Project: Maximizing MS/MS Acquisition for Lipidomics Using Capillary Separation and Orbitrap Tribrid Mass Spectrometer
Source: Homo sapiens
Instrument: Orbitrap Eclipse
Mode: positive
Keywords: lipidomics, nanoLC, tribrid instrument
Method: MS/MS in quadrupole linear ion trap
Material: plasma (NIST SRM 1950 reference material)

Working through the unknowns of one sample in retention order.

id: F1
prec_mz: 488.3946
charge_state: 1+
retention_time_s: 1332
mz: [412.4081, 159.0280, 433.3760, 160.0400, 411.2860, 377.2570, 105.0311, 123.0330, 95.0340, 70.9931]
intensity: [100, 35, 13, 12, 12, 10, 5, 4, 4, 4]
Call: Ion formula probably C27H54NO6+. Some main peaks are unassigned, so the spectrum may be mixed.

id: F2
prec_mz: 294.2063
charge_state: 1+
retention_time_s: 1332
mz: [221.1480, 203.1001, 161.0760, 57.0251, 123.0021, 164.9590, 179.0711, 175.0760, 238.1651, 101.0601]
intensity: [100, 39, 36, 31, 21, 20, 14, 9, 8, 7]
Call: Ion formula probably C17H28NO3+. Some main peaks are unassigned, so the spectrum may be mixed.

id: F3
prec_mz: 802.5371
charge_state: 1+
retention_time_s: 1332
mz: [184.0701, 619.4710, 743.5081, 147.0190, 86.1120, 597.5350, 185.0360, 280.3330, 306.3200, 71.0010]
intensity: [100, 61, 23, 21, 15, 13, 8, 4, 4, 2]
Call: Ion formula probably C46H77NO8P+.

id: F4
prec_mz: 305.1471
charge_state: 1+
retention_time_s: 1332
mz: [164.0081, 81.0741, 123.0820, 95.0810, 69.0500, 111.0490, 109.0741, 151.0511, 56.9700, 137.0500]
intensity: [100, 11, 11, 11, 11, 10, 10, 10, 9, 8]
ion: ["C6H5NaO4+•", null, null, null, null, null, "C4H10N2Na+ (C10H12O4 lost)", null, null, null]
Call: Ion formula probably C14H22N2NaO4+. This ion alone may not settle the call. (p = 0.70)

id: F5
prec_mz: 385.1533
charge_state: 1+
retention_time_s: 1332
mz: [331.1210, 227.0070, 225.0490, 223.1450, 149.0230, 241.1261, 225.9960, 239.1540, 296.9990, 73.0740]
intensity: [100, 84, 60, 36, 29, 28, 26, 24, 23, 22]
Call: Losses from the precursor: 3 H2O to 331.1210.

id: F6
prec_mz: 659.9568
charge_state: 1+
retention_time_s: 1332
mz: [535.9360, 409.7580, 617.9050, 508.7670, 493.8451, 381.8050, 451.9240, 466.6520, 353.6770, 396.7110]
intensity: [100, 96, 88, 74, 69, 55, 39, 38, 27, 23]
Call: Reads as inorganic or metal-containing ion. (p = 0.65)

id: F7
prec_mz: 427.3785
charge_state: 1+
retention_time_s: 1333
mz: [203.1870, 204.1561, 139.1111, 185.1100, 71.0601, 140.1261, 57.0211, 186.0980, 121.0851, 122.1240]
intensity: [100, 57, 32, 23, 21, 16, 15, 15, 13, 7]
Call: Ion formula probably C26H51O4+. Some main peaks are unassigned, so the spectrum may be mixed.

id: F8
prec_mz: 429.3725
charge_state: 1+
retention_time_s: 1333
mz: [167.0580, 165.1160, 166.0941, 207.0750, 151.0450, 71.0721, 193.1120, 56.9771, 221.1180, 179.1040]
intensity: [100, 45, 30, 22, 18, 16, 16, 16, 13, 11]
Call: Ion formula probably C29H49O2+. A better scan would help confirm this. Some main peaks are unassigned, so the spectrum may be mixed.
